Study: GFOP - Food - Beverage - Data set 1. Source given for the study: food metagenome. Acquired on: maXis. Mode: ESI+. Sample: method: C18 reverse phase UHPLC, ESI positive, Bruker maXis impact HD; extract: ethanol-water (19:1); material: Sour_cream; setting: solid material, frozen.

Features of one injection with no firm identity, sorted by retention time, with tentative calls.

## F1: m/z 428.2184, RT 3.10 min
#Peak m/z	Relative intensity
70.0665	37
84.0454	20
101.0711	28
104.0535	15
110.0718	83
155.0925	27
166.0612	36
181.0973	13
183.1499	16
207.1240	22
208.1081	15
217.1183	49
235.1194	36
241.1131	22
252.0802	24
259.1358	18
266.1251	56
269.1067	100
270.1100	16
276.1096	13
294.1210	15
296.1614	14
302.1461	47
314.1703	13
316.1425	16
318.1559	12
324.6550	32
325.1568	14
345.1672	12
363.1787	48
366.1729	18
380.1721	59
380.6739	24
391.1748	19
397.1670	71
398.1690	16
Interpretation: Fragments with one fitting formula: 155.0925 C6H11N4O+, 101.0711 C4H9N2O+.

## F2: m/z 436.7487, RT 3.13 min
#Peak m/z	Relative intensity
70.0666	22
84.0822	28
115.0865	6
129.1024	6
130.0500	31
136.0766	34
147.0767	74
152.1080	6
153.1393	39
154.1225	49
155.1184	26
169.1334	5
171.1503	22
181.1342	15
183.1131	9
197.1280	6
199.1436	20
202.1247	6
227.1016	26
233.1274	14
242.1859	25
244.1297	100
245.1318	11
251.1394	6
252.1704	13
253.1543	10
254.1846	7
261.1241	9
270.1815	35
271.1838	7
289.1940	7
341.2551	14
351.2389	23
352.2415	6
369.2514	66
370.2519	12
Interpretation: Fragments with one fitting formula: 155.1184 C8H15N2O+, 153.1393 C9H17N2+, 152.1080 C9H14NO+, 147.0767 C5H11N2O3+, 136.0766 C8H10NO+, 130.0500 C5H8NO3+, 129.1024 C6H13N2O+, 115.0865 C5H11N2O+. Often a marker: 136.0766 (tyrosine immonium); isomers are possible.

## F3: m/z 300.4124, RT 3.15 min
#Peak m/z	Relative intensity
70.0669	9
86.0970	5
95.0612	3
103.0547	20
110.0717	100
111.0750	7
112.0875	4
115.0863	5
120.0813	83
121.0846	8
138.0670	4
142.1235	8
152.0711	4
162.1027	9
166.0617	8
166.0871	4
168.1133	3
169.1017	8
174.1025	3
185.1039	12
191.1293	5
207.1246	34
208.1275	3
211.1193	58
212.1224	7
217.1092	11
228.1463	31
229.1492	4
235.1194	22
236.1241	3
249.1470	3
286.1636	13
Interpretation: Fragments with one fitting formula: 86.0970 C5H12N+.

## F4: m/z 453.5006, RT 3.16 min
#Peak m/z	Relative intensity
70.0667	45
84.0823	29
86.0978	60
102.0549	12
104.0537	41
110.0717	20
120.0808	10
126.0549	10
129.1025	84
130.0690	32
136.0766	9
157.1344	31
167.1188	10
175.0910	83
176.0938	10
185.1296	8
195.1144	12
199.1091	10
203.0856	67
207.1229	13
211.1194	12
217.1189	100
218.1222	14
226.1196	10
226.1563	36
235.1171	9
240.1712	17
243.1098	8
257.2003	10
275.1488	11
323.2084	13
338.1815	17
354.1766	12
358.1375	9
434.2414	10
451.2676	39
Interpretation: Fragments with one fitting formula: 167.1188 C9H15N2O+, 157.1344 C8H17N2O+, 136.0766 C8H10NO+, 129.1025 C6H13N2O+, 120.0808 C8H10N+, 110.0717 C5H8N3+, 102.0549 C4H8NO2+. Often a marker: 110.0717 (histidine immonium); isomers are possible.

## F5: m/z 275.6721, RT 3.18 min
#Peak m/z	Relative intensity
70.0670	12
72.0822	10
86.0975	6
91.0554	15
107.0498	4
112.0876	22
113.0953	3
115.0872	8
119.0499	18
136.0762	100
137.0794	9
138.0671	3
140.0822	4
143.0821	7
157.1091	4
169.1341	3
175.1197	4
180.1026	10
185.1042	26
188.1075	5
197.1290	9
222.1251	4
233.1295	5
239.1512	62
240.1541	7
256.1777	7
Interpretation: Unknown.

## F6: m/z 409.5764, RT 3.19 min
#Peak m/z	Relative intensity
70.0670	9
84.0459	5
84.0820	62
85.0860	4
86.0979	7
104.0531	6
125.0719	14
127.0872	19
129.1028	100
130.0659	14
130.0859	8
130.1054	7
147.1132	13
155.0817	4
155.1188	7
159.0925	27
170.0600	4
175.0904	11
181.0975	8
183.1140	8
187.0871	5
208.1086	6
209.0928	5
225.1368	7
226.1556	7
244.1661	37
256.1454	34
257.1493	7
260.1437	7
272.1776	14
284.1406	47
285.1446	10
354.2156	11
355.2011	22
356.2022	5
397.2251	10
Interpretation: Fragments with one fitting formula: 159.0925 C10H11N2+, 155.1188 C8H15N2O+, 147.1132 C6H15N2O2+, 130.0659 C9H8N+, 129.1028 C6H13N2O+, 127.0872 C6H11N2O+. Often a marker: 159.0925 (tryptophan immonium); isomers are possible.

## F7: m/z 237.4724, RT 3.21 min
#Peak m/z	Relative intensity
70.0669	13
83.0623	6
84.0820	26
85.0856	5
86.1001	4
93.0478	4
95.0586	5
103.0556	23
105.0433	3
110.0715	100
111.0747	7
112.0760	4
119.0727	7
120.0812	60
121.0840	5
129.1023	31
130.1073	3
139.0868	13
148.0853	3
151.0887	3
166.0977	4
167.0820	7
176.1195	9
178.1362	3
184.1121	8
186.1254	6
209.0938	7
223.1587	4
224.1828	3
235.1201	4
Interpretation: Unknown.

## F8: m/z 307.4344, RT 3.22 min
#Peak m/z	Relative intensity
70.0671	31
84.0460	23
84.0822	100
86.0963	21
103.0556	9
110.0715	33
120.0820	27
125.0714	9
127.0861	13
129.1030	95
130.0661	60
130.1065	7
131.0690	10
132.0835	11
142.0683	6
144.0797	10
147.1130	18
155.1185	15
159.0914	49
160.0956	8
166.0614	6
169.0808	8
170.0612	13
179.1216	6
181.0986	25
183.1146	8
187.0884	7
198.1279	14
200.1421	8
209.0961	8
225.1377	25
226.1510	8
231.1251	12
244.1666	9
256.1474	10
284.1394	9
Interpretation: Fragments with one fitting formula: 86.0963 C5H12N+. Often a marker: 86.0963 (leucine or isoleucine immonium); isomers are possible.

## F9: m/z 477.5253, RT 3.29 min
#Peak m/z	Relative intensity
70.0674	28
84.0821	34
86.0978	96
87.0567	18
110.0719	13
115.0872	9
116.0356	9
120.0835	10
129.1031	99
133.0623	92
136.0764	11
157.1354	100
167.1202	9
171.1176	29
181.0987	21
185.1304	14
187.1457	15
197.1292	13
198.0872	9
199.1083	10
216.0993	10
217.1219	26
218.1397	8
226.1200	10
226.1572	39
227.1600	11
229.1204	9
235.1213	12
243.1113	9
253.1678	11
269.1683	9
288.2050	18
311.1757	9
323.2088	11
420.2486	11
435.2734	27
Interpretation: Fragments with one fitting formula: 171.1176 C13H15+, 136.0764 C8H10NO+, 129.1031 C6H13N2O+, 115.0872 C5H11N2O+.

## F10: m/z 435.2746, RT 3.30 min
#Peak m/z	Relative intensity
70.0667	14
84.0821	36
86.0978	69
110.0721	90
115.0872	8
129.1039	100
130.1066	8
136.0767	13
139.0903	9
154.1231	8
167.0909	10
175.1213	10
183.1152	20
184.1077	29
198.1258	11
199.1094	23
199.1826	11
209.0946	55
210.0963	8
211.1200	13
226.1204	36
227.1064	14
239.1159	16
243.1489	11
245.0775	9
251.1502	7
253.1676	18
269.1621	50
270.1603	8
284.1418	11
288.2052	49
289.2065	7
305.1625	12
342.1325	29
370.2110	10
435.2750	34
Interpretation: Fragments with one fitting formula: 154.1231 C9H16NO+, 115.0872 C5H11N2O+.

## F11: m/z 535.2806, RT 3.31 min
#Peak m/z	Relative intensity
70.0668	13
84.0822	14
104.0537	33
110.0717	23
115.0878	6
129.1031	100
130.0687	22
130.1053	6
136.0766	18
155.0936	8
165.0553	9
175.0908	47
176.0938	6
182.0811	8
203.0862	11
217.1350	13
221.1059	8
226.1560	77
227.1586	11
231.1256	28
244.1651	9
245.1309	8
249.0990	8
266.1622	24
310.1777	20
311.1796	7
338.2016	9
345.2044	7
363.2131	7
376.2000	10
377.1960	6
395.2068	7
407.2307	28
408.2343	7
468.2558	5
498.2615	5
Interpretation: Fragments with one fitting formula: 136.0766 C8H10NO+, 129.1031 C6H13N2O+. Often a marker: 136.0766 (tyrosine immonium); isomers are possible.

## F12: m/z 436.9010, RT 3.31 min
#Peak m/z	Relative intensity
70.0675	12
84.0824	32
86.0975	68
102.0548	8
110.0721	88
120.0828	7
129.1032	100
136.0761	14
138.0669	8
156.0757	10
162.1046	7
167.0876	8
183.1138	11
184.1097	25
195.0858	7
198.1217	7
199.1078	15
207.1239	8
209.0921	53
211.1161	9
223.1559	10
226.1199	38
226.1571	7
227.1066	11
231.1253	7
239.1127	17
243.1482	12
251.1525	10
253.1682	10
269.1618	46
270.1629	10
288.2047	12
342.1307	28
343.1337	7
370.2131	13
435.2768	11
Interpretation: Fragments with one fitting formula: 136.0761 C8H10NO+, 129.1032 C6H13N2O+, 102.0548 C4H8NO2+.

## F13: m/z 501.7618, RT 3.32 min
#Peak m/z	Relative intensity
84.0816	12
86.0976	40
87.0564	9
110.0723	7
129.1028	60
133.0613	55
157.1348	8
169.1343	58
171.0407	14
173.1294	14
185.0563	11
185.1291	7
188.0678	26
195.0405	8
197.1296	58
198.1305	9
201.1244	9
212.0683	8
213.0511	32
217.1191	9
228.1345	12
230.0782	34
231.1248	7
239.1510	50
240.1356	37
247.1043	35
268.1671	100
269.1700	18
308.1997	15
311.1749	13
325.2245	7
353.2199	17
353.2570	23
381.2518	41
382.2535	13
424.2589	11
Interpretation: Fragments with one fitting formula: 171.0407 C6H7N2O4+, 169.1343 C9H17N2O+, 129.1028 C6H13N2O+, 84.0816 C5H10N+.

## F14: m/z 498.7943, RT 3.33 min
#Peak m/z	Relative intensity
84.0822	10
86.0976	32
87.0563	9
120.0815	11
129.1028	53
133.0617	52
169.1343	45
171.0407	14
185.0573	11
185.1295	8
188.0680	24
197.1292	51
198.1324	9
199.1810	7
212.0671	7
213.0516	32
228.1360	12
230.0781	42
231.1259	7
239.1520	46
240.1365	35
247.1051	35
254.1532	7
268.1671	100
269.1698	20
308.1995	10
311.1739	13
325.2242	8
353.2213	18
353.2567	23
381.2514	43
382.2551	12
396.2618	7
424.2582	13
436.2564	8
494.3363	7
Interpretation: Fragments with one fitting formula: 171.0407 C6H7N2O4+, 169.1343 C9H17N2O+, 129.1028 C6H13N2O+, 120.0815 C8H10N+.

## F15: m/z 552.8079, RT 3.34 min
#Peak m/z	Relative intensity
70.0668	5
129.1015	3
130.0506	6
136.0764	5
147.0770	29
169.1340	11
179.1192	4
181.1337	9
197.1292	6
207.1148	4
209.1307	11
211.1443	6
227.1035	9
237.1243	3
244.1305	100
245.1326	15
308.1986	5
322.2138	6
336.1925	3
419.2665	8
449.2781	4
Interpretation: Fragments with one fitting formula: 169.1340 C9H17N2O+, 147.0770 C5H11N2O3+, 130.0506 C5H8NO3+.

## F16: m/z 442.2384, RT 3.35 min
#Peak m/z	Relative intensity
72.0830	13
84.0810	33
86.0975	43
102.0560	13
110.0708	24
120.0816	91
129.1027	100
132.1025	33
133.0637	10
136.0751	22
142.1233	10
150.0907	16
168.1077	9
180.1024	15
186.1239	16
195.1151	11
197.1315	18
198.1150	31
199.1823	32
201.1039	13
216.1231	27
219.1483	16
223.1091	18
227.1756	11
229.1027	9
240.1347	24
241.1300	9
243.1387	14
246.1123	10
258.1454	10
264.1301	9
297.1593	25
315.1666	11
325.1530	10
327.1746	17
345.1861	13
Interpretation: Fragments with one fitting formula: 142.1233 C8H16NO+, 132.1025 C6H14NO2+, 129.1027 C6H13N2O+, 120.0816 C8H10N+, 110.0708 C5H8N3+, 84.0810 C5H10N+. Often a marker: 120.0816 (phenylalanine immonium), 110.0708 (histidine immonium), 84.0810 (lysine or pipecolate immonium); isomers are possible.
